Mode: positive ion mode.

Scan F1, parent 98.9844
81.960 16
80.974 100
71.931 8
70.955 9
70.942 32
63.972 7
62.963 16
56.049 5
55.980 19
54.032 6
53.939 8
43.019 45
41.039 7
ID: Likely inorganic or metal-containing ion. Confidence 0.80.

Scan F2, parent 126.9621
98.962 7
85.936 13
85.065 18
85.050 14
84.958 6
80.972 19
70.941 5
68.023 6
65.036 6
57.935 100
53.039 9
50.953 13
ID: Likely inorganic or metal-containing ion. Confidence 0.80.

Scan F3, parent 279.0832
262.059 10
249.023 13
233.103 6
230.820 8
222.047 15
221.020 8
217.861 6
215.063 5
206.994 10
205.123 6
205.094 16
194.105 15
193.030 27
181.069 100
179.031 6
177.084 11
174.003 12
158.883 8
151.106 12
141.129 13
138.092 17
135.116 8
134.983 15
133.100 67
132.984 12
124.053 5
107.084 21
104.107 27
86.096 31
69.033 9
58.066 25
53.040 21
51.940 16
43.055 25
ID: Low-mass fragments fit 104.107 C5H14NO+, 86.096 C5H12N+, 58.066 C3H8N+. Often a marker: 104.107 (choline), 86.096 (leucine or isoleucine immonium); isomers are possible. No confident formula. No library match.

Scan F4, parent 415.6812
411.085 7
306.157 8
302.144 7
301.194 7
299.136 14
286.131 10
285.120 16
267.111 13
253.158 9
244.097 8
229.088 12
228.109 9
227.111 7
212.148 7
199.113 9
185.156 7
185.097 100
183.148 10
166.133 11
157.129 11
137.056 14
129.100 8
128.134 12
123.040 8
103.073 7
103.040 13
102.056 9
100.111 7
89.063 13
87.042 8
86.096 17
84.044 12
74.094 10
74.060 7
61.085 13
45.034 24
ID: Low-mass fragments fit 166.133 C9H16N3+, 103.040 C4H7O3+, 86.096 C5H12N+, 84.044 C4H6NO+, 74.060 C3H8NO+, 45.034 C2H5O+. Often a marker: 86.096 (leucine or isoleucine immonium); isomers are possible. No confident formula. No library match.

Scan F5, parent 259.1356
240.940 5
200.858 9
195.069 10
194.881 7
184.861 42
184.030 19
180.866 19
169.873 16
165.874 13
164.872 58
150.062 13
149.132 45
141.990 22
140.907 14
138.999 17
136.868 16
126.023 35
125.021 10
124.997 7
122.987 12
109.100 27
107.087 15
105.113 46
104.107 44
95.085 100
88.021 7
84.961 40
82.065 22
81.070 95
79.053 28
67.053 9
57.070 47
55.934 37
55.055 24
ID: Low-mass fragments fit 149.132 C11H17+, 105.113 C3H13N4+, 95.085 C7H11+, 81.070 C6H9+, 57.070 C4H9+, 55.055 C4H7+. No confident formula. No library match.

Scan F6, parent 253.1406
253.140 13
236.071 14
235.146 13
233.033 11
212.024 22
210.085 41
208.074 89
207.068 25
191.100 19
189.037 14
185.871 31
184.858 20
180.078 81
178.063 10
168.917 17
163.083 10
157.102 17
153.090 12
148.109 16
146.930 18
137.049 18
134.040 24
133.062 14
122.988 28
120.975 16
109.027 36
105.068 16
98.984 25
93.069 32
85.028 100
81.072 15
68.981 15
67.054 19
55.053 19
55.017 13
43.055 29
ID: Best ion formula, uncertain: C12H22NaO4+. Much of the strong signal is not assigned to this ion.

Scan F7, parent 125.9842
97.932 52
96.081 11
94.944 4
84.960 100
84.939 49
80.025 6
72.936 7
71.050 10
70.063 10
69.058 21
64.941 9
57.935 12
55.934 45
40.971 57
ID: Likely inorganic or metal-containing ion. Confidence 0.80.

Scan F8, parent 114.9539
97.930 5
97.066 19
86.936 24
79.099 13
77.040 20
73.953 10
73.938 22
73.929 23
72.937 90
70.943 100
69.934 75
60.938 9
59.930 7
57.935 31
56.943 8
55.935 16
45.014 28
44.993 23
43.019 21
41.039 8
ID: Likely inorganic or metal-containing ion. Confidence 0.80.

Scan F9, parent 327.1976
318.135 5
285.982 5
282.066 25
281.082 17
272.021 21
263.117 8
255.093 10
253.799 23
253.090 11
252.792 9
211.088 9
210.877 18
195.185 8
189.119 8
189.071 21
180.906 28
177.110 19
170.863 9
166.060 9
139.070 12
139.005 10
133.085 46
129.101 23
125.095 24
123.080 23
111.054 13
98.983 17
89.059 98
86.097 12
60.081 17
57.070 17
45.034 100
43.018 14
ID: Low-mass fragments fit 123.080 C8H11O+, 89.059 C4H9O2+, 60.081 C3H10N+, 57.070 C4H9+, 45.034 C2H5O+, 43.018 C2H3O+. Often a marker: 89.059 (polyethylene glycol unit); isomers are possible. No confident formula. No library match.

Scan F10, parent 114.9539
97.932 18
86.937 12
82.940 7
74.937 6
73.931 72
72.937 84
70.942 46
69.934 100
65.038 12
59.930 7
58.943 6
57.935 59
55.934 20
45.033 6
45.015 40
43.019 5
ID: Likely inorganic or metal-containing ion. Confidence 0.80.

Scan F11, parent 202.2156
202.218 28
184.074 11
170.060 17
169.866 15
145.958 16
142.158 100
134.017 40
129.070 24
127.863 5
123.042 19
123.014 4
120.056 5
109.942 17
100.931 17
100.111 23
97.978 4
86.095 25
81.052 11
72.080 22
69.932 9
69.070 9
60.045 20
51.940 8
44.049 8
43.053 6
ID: Ion C12H28NO+, likely [M+H]+ of C12H27NO; structure open.

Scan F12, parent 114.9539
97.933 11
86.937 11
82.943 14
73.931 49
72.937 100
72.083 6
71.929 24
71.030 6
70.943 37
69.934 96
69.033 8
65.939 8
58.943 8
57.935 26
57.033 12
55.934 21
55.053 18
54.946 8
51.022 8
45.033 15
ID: Likely inorganic or metal-containing ion. Confidence 0.80.

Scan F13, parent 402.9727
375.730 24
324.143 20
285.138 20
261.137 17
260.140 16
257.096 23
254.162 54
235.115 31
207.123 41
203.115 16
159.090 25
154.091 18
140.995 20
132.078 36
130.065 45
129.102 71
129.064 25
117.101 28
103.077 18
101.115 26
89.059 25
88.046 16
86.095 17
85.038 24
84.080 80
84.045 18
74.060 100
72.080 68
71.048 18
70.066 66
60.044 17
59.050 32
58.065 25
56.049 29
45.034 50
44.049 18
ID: Low-mass fragments fit 130.065 C9H8N+, 129.102 C6H13N2O+, 117.101 C5H13N2O+, 89.059 C4H9O2+, 84.045 C4H6NO+, 74.060 C3H8NO+, 72.080 C4H10N+, 70.066 C4H8N+, 60.044 C2H6NO+, 59.050 C3H7O+, 58.065 C3H8N+, 56.049 C3H6N+, 45.034 C2H5O+, 44.049 C2H6N+. Often a marker: 130.065 (indole methylene), 89.059 (polyethylene glycol unit), 84.045 (glutamate or glutamine fragment); isomers are possible. No confident formula. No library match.

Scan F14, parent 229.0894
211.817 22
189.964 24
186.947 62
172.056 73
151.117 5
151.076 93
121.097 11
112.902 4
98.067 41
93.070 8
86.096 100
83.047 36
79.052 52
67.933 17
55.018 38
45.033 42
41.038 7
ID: Low-mass fragments fit 151.076 C9H11O2+, 121.097 C4H13N2O2+, 93.070 C7H9+, 55.018 C3H3O+, 45.033 C2H5O+, 41.038 C3H5+. No confident formula. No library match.

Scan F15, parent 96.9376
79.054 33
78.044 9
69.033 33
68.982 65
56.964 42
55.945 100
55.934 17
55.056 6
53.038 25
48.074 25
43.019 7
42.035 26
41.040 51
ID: No confident formula. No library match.

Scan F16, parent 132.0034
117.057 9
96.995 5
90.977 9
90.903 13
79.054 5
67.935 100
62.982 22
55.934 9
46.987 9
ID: Likely inorganic or metal-containing ion. Confidence 0.80.

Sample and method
Organism: Homo sapiens
Acquired on: 6545 Q-TOF LC/MS
Title: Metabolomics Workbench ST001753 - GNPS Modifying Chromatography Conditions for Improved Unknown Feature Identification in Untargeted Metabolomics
Tags: GNPS
